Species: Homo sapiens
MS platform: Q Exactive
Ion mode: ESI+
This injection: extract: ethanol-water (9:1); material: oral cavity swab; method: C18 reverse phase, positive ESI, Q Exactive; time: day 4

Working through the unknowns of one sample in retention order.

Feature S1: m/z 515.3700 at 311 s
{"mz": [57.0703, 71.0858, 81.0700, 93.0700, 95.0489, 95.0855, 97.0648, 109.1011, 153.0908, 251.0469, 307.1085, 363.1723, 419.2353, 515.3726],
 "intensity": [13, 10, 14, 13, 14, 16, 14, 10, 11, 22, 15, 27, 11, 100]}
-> Ion formula probably C30H52NaO5+. This spectrum alone may not be enough to confirm it. (p = 0.60).
Peak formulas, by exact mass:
57.0703 C4H9+
71.0858 C5H11+
81.0700 C6H9+
93.0700 C7H9+
95.0489 C6H7O+
95.0855 C7H11+
97.0648 C6H9O+
109.1011 C8H13+
153.0908 C9H13O2+
515.3726 C30H52NaO5+ (precursor)

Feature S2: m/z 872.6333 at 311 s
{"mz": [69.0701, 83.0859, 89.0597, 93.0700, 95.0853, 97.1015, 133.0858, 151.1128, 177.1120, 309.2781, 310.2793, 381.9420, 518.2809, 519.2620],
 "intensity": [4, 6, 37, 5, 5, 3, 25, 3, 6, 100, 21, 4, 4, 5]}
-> C44H90NO15+; most likely C44H86O15 as [M+NH4]+. No structure assigned. (p = 0.89).
Candidates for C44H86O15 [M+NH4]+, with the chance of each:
CCCCCCCCC=CCCCCCCCC(=O)OCCOCCOCCOCCOCCOCCOCCOCCOCCOCCOCCOCCOCCO (in silico), p=0.20
something else, p=0.80
Peak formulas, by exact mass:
83.0859 C6H11+
89.0597 C4H9O2+
93.0700 C7H9+
95.0853 C7H11+
177.1120 C8H17O4+
309.2781 C20H37O2+
519.2620 C21H43O14+

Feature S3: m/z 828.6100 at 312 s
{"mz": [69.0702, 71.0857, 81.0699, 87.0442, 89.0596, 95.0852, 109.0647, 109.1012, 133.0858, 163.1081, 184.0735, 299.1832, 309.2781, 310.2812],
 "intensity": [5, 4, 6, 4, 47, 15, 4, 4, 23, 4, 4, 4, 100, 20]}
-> [M+NH4]+ of C42H82O14; a weak lead is CCCCCCCCC=CCCCCCCCC(=O)OCCOCCOCCOCCOCCOCCOCCOCCOCCOCCOCCOCCO or something close to it. (p = 0.67).
Candidates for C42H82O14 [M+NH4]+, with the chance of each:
CCCCCCCCC=CCCCCCCCC(=O)OCCOCCOCCOCCOCCOCCOCCOCCOCCOCCOCCOCCO, p=0.67
something else, p=0.33
Peak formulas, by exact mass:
69.0702 C5H9+
71.0857 C5H11+
81.0699 C6H9+
87.0442 C4H7O2+
89.0596 C4H9O2+
95.0852 C7H11+
109.0647 C7H9O+
309.2781 C20H37O2+

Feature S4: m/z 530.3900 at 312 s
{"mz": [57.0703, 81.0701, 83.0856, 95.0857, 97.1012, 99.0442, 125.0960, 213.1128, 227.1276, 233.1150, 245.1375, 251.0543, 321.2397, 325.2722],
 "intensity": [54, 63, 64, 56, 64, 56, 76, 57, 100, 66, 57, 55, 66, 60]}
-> By mass alone: 97.1012 C7H13+, 95.0857 C7H11+, 83.0856 C6H11+, 81.0701 C6H9+, 57.0703 C4H9+. No formula scored well. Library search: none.

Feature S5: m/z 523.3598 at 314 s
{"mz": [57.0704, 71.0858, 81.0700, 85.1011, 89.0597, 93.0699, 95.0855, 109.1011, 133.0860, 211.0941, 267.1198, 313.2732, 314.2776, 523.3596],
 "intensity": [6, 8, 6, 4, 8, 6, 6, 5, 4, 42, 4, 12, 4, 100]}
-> Ion formula probably C28H52NaO7+.
Peak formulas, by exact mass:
57.0704 C4H9+
71.0858 C5H11+
81.0700 C6H9+
85.1011 C6H13+
93.0699 C7H9+
95.0855 C7H11+
109.1011 C8H13+
211.0941 C9H16NaO4+
267.1198 C12H20NaO5+
313.2732 C19H37O3+
523.3596 C28H52NaO7+ (precursor)

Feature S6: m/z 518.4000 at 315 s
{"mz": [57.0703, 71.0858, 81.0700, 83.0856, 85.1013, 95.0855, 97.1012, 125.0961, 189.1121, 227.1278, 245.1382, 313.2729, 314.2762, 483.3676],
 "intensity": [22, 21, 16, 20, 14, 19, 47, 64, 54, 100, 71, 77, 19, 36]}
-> Ion formula probably C26H57NNaO7+. This ion alone may not settle the call. (p = 0.51).
Peak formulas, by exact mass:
57.0703 C4H9+
71.0858 C5H11+
81.0700 C6H9+
83.0856 C6H11+
85.1013 C6H13+
95.0855 C7H11+
97.1012 C7H13+
189.1121 C9H17O4+
227.1278 C12H19O4+
245.1382 C12H21O5+

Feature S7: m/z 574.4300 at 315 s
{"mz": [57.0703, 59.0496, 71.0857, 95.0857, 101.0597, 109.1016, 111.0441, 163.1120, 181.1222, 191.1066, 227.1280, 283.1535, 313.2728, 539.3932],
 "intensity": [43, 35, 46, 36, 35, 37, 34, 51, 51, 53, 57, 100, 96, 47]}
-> Ion formula probably C31H60NO8+.
Peak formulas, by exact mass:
57.0703 C4H9+
59.0496 C3H7O+
71.0857 C5H11+
95.0857 C7H11+
101.0597 C5H9O2+
109.1016 C8H13+
111.0441 C6H7O2+
163.1120 C11H15O+
181.1222 C11H17O2+
191.1066 C12H15O2+
227.1280 C12H19O4+
283.1535 C15H23O5+
313.2728 C19H37O3+
539.3932 C31H55O7+ loss of H2O + NH3

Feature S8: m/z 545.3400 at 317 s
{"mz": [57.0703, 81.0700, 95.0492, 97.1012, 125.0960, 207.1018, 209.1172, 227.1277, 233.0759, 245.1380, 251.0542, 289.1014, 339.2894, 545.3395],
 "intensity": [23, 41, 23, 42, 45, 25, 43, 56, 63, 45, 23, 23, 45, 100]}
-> By mass alone: 97.1012 C7H13+, 81.0700 C6H9+, 57.0703 C4H9+. No formula scored well. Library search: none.

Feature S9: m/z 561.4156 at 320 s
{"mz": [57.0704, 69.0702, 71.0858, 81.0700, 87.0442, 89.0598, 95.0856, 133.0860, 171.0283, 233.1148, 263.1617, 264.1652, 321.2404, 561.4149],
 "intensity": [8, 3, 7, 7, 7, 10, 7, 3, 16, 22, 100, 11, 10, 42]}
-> By mass alone: 95.0856 C7H11+, 89.0598 C4H9O2+, 87.0442 C4H7O2+, 81.0700 C6H9+, 71.0858 C5H11+, 57.0704 C4H9+. No formula scored well. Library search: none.

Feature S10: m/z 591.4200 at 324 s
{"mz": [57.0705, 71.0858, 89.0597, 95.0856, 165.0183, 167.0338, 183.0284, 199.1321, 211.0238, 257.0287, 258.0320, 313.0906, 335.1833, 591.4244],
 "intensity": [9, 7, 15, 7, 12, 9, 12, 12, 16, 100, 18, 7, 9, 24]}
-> By mass alone: 95.0856 C7H11+, 89.0597 C4H9O2+, 71.0858 C5H11+, 57.0705 C4H9+. No formula scored well. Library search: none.

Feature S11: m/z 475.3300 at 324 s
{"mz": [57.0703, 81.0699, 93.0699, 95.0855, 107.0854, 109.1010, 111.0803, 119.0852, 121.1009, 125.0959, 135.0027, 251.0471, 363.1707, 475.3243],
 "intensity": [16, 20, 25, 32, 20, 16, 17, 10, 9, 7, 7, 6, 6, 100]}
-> By mass alone: 119.0852 C9H11+, 109.1010 C8H13+, 107.0854 C8H11+, 95.0855 C7H11+, 93.0699 C7H9+, 81.0699 C6H9+, 57.0703 C4H9+. No formula scored well. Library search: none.

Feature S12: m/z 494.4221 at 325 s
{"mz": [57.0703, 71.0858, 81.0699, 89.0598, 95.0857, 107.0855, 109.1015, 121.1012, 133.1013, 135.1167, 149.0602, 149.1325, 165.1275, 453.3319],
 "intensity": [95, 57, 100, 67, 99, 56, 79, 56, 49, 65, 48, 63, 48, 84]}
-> Ion formula probably C30H56NO4+. This ion alone may not settle the call. (p = 0.80).
Peak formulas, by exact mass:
57.0703 C4H9+
71.0858 C5H11+
81.0699 C6H9+
95.0857 C7H11+
107.0855 C8H11+
109.1015 C8H13+
135.1167 C10H15+
149.0602 C9H9O2+
149.1325 C11H17+
165.1275 C11H17O+

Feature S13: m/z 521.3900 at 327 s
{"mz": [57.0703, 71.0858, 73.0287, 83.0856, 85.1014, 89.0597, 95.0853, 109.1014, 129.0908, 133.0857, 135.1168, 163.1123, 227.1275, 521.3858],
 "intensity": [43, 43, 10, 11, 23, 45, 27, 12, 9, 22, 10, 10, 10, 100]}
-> By mass alone: 163.1123 C11H15O+, 135.1168 C10H15+, 109.1014 C8H13+, 95.0853 C7H11+, 89.0597 C4H9O2+, 85.1014 C6H13+, 83.0856 C6H11+, 73.0287 C3H5O2+, 71.0858 C5H11+, 57.0703 C4H9+. No formula scored well. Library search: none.

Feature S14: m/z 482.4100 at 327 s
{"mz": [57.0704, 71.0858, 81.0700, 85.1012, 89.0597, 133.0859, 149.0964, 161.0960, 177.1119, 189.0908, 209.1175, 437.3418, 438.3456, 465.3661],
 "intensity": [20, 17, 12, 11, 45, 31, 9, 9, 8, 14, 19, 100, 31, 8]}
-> By mass alone: 149.0964 C10H13O+, 89.0597 C4H9O2+, 85.1012 C6H13+, 81.0700 C6H9+, 71.0858 C5H11+, 57.0704 C4H9+. No formula scored well. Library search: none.

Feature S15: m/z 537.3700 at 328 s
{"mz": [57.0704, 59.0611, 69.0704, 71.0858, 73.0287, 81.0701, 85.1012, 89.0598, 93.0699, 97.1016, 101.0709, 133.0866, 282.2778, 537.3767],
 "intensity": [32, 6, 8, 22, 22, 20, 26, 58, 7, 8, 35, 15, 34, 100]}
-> By mass alone: 101.0709 C4H9N2O+, 97.1016 C7H13+, 93.0699 C7H9+, 89.0598 C4H9O2+, 85.1012 C6H13+, 81.0701 C6H9+, 73.0287 C3H5O2+, 71.0858 C5H11+, 69.0704 C5H9+, 59.0611 C2H7N2+, 57.0704 C4H9+. No formula scored well. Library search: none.

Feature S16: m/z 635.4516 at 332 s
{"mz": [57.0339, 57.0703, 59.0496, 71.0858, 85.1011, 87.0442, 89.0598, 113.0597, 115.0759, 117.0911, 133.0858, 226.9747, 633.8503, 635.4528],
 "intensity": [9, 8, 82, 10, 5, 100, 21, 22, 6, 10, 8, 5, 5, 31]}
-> By mass alone: 115.0759 C6H11O2+, 89.0598 C4H9O2+, 87.0442 C4H7O2+, 71.0858 C5H11+, 59.0496 C3H7O+, 57.0703 C4H9+, 57.0339 C3H5O+. Tentative formulas, best first: C37H63O8+ (score 0.48, explains 80%). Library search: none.

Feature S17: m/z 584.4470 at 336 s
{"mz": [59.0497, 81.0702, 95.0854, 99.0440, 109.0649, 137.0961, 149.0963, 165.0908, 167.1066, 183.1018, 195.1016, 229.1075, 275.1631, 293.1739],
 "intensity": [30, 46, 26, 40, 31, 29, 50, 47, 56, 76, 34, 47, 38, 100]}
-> Ion formula probably C33H62NO7+. (p = 0.58).
Peak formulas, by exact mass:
59.0497 C3H7O+
81.0702 C6H9+
95.0854 C7H11+
99.0440 C5H7O2+
109.0649 C7H9O+
137.0961 C9H13O+
149.0963 C10H13O+
165.0908 C10H13O2+
167.1066 C10H15O2+
183.1018 C10H15O3+
195.1016 C11H15O3+
229.1075 C11H17O5+
275.1631 C17H23O3+
293.1739 C17H25O4+

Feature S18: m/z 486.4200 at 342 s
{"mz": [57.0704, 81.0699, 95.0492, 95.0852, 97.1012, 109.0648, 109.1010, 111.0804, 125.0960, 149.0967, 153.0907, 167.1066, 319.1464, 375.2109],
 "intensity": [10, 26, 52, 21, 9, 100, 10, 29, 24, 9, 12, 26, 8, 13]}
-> By mass alone: 149.0967 C10H13O+, 109.1010 C8H13+, 97.1012 C7H13+, 95.0852 C7H11+, 81.0699 C6H9+, 57.0704 C4H9+. No formula scored well. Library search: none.

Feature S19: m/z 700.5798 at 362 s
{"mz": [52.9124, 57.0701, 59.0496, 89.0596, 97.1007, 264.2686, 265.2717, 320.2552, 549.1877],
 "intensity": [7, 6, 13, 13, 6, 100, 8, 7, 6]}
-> By mass alone: 97.1007 C7H13+, 89.0596 C4H9O2+, 59.0496 C3H7O+, 57.0701 C4H9+. No formula scored well. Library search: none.

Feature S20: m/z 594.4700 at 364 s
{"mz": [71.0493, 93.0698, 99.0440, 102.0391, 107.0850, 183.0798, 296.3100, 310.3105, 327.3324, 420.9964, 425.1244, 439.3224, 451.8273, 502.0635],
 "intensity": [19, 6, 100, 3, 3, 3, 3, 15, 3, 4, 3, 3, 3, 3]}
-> By mass alone: 93.0698 C7H9+. Tentative formulas, best first: C35H64NO6+ (score 0.20, explains 61%). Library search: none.

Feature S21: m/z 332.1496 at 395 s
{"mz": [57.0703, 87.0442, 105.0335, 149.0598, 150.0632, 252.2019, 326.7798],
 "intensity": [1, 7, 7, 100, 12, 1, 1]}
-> Likely Diethylene glycol dibenzoate, O=C(OCCOCCOC(=O)c1ccccc1)c1ccccc1 or a close isomer (C18H18O5, [M+NH4]+). (p = 0.89).
Candidates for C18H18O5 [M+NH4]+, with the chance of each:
Diethylene glycol dibenzoate, O=C(OCCOCCOC(=O)c1ccccc1)c1ccccc1, p=0.49
something else, p=0.51
Peak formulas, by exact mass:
87.0442 C4H7O2+
105.0335 C7H5O+
149.0598 C9H9O2+ loss of C9H13NO3

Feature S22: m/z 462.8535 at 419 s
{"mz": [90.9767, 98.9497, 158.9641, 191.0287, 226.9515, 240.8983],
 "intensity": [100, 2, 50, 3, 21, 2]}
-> Reads as salt cluster ion (C4H8O10Cl2Na6K+). (p = 0.87)

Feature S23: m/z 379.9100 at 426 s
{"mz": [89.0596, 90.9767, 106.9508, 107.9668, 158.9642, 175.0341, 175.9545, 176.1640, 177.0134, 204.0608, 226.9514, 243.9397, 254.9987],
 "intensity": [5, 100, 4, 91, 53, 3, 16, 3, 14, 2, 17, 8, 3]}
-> Reads as inorganic or metal-containing ion. (p = 0.80)

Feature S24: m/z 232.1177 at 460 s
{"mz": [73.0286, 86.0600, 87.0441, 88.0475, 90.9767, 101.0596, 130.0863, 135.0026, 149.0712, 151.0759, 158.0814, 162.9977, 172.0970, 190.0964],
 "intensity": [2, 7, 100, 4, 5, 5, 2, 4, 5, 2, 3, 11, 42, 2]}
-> [M+H]+ of C10H17NO5; a weak lead is 2-[acetyl(2-acetyloxyethyl)amino]ethyl acetate, CC(=O)OCCN(CCOC(C)=O)C(C)=O or something close to it. Likely class: Carboxylic acids and derivatives. (p = 0.50).
Candidates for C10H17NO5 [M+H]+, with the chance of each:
2-[acetyl(2-acetyloxyethyl)amino]ethyl acetate, CC(=O)OCCN(CCOC(C)=O)C(C)=O, p=0.40
something else, p=0.60
Peak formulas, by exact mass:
86.0600 C4H8NO+ loss of C6H10O4
87.0441 C4H7O2+ loss of C6H11NO3
101.0596 C5H9O2+ loss of C5H9NO3
172.0970 C8H14NO3+ loss of C2H4O2

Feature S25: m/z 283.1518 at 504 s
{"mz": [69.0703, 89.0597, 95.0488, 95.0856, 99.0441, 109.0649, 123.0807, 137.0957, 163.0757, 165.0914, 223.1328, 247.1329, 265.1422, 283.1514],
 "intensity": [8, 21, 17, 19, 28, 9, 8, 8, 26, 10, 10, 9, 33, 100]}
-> Precursor loses H2O to 265.1422. By mass alone: 95.0856 C7H11+, 89.0597 C4H9O2+, 69.0703 C5H9+. Tentative formulas, best first: C13H24NaO5+ (score 0.41, explains 96%). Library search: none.

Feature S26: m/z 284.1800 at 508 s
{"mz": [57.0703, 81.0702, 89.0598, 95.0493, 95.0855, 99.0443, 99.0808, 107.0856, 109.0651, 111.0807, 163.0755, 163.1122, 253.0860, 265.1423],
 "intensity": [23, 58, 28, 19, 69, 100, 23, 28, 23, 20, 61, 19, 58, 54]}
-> By mass alone: 163.1122 C11H15O+, 109.0651 C7H9O+, 107.0856 C8H11+, 99.0808 C6H11O+, 95.0855 C7H11+, 89.0598 C4H9O2+, 81.0702 C6H9+, 57.0703 C4H9+. No formula scored well. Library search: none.

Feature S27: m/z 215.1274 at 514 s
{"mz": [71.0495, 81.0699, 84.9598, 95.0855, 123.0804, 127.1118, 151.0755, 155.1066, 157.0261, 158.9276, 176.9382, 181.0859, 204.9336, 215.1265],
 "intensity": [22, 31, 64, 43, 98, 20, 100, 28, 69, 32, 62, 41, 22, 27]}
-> Ion formula probably C11H19O4+. This ion alone may not settle the call. (p = 0.89).
Peak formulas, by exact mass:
71.0495 C4H7O+ loss of C7H12O3
81.0699 C6H9+ loss of C5H10O4
95.0855 C7H11+ loss of C4H8O4
127.1118 C8H15O+ loss of C3H4O3
151.0755 C9H11O2+ loss of C2H8O2
155.1066 C9H15O2+ loss of C2H4O2
181.0859 C10H13O3+ loss of CH6O
215.1265 C11H19O4+ (precursor)

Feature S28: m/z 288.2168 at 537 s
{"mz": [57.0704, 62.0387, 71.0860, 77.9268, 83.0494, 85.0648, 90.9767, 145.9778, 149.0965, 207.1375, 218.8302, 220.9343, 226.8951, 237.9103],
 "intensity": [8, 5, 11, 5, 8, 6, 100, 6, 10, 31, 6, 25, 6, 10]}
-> Reads as inorganic or metal-containing ion. (p = 0.80)
